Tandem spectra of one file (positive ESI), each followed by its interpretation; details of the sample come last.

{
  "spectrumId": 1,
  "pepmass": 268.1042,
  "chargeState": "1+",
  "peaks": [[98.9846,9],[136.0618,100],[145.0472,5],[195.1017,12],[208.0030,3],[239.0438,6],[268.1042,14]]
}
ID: [M+H]+ of C10H13N5O4; a weak lead is Adenosine, Nc1ncnc2c1ncn2C1OC(CO)C(O)C1O or something close to it. (p = 0.69). Observed at 226 s.
Annotated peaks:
136.0618 C5H6N5+ loss of C5H8O4
195.1017 C9H13N3O2+•
268.1042 C10H14N5O4+ (precursor)
Ranked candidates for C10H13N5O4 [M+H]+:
Adenosine, Nc1ncnc2c1ncn2C1OC(CO)C(O)C1O, p=0.30
not listed, p=0.70

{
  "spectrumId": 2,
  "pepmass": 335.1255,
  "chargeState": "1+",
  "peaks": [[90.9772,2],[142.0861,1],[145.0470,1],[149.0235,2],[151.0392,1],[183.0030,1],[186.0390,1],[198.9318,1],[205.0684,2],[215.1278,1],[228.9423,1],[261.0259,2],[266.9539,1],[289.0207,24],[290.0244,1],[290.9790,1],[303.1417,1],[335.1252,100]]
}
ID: Ion formula C19H20NaO4+; adduct and structure open. This ion alone may not settle the call. Observed at 190 s.

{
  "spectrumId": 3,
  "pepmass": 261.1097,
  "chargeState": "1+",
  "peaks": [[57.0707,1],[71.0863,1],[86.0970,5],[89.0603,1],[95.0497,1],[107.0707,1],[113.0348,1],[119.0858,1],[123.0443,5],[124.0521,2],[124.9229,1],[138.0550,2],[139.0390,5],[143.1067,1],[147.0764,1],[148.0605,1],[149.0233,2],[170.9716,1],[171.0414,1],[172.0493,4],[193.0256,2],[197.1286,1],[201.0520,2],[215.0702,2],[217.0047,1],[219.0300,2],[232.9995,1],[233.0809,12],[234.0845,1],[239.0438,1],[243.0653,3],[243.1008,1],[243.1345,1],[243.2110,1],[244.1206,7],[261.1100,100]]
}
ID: Low-mass fragments fit 147.0764 C5H11N2O3+, 123.0443 C7H7O2+, 119.0858 C9H11+, 113.0348 C4H5N2O2+, 107.0707 C4H11O3+, 95.0497 C6H7O+, 89.0603 C4H9O2+, 86.0970 C5H12N+, 71.0863 C5H11+, 57.0707 C4H9+. No formula scored well. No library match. Observed at 198 s.

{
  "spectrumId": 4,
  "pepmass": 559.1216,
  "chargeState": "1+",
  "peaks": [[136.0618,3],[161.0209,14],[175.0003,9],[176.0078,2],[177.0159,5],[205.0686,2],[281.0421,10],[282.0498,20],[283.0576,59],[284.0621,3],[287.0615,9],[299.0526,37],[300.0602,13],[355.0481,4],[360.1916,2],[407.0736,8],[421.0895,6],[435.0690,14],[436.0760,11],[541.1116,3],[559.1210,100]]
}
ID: Likely formula C28H24O11 ([M+Na]+, ion C28H24NaO11+). This ion alone may not settle the call. (p = 0.72). Observed at 193 s.
Annotated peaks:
161.0209 C7H6NaO3+
175.0003 C7H4NaO4+
177.0159 C7H6NaO4+
281.0421 C14H10NaO5+
282.0498 C14H11NaO5+•
283.0576 C14H12NaO5+
287.0615 C8H15O11+
299.0526 C14H12NaO6+
300.0602 C14H13NaO6+•
407.0736 C20H16NaO8+ loss of C8H8O3
421.0895 C21H18NaO8+ loss of C7H6O3
435.0690 C21H16NaO9+ loss of C7H8O2
436.0760 C21H17NaO9+•
541.1116 C28H22NaO10+ loss of H2O
559.1210 C28H24NaO11+ (precursor)

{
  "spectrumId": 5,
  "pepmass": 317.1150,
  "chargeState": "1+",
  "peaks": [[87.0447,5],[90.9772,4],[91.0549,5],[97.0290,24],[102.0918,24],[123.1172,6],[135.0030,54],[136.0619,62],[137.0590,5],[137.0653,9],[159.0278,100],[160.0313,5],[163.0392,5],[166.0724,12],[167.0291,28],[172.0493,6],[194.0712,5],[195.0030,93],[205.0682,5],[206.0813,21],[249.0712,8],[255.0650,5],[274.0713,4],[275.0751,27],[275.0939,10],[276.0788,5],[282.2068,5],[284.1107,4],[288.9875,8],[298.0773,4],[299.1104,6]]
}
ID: Low-mass fragments fit 123.1172 C9H15+, 102.0918 C5H12NO+, 97.0290 C5H5O2+, 91.0549 C7H7+. No formula scored well. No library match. Observed at 199 s.

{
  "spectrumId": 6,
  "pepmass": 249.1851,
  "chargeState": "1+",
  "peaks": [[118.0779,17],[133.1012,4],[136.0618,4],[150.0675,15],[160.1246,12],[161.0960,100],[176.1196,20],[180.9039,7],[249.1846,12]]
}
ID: Likely formula C16H24O2 ([M+H]+, ion C16H25O2+). (p = 0.76). Observed at 218 s.
Annotated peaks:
118.0779 C9H10+•
150.0675 C9H10O2+•
160.1246 C12H16+•
161.0960 C11H13O+ loss of C5H12O
176.1196 C12H16O+•
249.1846 C16H25O2+ (precursor)

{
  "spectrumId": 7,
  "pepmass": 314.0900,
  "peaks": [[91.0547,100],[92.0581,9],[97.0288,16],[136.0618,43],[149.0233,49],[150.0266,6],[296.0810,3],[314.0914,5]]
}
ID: [M+H]+ of C11H15N5O4S; best candidate, uncertain: 5'-Deoxy-5'-(methylsulfinyl)adenosine, C[S+]([O-])CC1OC(n2cnc3c(N)ncnc32)C(O)C1O. (p = 0.61). Observed at 190 s.
Annotated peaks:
91.0547 C7H7+
97.0288 C5H5O2+
149.0233 C8H5O3+ loss of C3H11N5OS
314.0914 C11H16N5O4S+ (precursor)
Ranked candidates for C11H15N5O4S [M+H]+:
5'-Deoxy-5'-(methylsulfinyl)adenosine, C[S+]([O-])CC1OC(n2cnc3c(N)ncnc32)C(O)C1O, p=0.61
not listed, p=0.39

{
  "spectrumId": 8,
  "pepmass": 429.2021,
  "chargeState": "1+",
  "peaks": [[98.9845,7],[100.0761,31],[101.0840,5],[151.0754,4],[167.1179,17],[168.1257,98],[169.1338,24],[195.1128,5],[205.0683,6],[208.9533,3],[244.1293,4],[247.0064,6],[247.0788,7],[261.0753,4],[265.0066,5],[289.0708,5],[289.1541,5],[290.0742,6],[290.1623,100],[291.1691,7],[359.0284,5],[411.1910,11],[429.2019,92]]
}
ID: Ranked ion formulas (unconfirmed): C23H29N2O6+ 0.80. The first would be C23H28N2O6 as [M+H]+. Under C23H29N2O6+: fragment formulas: 411.1910 C23H27N2O5+, 289.0708 C15H13O6+, 195.1128 C10H15N2O2+, 169.1338 C9H17N2O+, 167.1179 C9H15N2O+, 151.0754 C9H11O2+, 100.0761 C5H10NO+. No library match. Observed at 198 s.

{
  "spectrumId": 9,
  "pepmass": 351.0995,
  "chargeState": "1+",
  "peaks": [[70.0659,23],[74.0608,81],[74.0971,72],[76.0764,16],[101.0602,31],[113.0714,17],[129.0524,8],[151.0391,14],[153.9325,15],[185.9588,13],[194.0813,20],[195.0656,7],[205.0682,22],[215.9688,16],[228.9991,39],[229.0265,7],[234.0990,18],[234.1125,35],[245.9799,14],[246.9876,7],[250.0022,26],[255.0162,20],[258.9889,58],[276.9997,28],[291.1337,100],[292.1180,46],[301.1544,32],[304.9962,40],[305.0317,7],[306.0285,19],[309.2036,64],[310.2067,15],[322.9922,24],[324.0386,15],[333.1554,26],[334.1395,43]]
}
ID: Low-mass fragments fit 113.0714 C5H9N2O+, 101.0602 C5H9O2+, 76.0764 C3H10NO+, 74.0971 C4H12N+, 74.0608 C3H8NO+, 70.0659 C4H8N+. No formula scored well. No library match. Observed at 212 s.

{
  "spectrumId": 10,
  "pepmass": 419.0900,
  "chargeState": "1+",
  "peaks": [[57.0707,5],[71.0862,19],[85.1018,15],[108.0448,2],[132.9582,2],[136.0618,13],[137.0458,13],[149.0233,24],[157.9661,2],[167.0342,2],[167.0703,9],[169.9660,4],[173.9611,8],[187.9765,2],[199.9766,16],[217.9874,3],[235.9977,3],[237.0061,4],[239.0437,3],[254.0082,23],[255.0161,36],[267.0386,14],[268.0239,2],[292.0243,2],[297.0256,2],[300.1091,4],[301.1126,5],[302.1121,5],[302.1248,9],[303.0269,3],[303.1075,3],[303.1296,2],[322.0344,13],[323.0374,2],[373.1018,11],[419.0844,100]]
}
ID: Low-mass fragments fit 108.0448 C6H6NO+, 85.1018 C6H13+, 71.0862 C5H11+, 57.0707 C4H9+. No formula scored well. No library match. Observed at 208 s.

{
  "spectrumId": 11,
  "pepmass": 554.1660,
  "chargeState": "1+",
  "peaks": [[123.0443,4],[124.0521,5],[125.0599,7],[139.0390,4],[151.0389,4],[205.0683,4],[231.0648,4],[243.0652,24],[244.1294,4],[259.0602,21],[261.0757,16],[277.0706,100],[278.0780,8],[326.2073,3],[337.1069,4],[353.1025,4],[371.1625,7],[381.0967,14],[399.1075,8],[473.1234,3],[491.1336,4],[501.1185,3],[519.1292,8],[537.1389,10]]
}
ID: Ion formula probably C28H28NO11+. This ion alone may not settle the call. (p = 0.73). Observed at 199 s.
Annotated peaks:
123.0443 C7H7O2+
125.0599 C7H9O2+
243.0652 C14H11O4+
259.0602 C14H11O5+
261.0757 C14H13O5+
277.0706 C14H13O6+
337.1069 C20H17O5+
353.1025 C20H17O6+
381.0967 C21H17O7+ loss of C7H11NO4
399.1075 C21H19O8+ loss of C7H9NO3
519.1292 C28H23O10+ loss of H2O + NH3
537.1389 C28H25O11+ loss of NH3

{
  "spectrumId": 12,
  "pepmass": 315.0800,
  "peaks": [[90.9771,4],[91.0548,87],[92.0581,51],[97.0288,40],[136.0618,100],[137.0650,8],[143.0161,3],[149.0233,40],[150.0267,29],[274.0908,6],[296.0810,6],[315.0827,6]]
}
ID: Low-mass fragments fit 97.0288 C5H5O2+, 91.0548 C7H7+. No formula scored well. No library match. Observed at 217 s.

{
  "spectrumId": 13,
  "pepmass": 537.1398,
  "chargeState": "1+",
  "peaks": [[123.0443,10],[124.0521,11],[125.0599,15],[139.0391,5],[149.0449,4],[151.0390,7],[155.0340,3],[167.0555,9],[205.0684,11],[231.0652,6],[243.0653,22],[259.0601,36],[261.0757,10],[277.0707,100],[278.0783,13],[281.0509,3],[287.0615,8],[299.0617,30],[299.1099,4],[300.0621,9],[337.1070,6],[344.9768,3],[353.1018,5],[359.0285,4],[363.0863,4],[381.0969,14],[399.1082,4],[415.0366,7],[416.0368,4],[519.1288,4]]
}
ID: Likely formula C28H24O11 ([M+H]+, ion C28H25O11+). (p = 0.77). Observed at 197 s.
Annotated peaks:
123.0443 C7H7O2+
124.0521 C7H8O2+•
125.0599 C7H9O2+
139.0391 C7H7O3+
151.0390 C8H7O3+
167.0555 C5H11O6+
231.0652 C13H11O4+
243.0653 C14H11O4+
259.0601 C14H11O5+
261.0757 C14H13O5+
277.0707 C14H13O6+
278.0783 C14H14O6+•
287.0615 C8H15O11+
299.0617 C9H15O11+
337.1070 C20H17O5+
353.1018 C20H17O6+ loss of C8H8O5
381.0969 C21H17O7+ loss of C7H8O4
399.1082 C21H19O8+ loss of C7H6O3

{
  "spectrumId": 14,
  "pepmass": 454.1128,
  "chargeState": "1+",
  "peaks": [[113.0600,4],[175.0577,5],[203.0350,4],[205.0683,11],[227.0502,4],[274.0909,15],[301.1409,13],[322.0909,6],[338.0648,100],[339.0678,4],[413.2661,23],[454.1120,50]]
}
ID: Ranked ion formulas (unconfirmed): C15H24N3O11S+ 0.10. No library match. Observed at 196 s.

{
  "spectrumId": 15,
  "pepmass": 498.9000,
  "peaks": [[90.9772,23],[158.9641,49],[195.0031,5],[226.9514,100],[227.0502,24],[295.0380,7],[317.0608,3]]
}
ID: Reads as inorganic or metal-containing ion. (p = 0.80). Observed at 185 s.

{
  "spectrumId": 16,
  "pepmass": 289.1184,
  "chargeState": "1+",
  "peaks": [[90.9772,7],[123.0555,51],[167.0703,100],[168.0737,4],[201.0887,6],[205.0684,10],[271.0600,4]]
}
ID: Likely formula C15H16N2O4 ([M+H]+, ion C15H17N2O4+). (p = 0.89). Observed at 222 s.
Annotated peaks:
123.0555 C6H7N2O+ loss of C9H10O3
167.0703 C9H11O3+ loss of C6H6N2O

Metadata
Species: Aspergillus nidulans
MS platform: Q Exactive
Preparation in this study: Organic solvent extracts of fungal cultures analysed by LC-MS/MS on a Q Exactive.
Sample metadata: genotype: rpdA knockdown; extract: organic solvent extract; strain: FGSC A4
Title: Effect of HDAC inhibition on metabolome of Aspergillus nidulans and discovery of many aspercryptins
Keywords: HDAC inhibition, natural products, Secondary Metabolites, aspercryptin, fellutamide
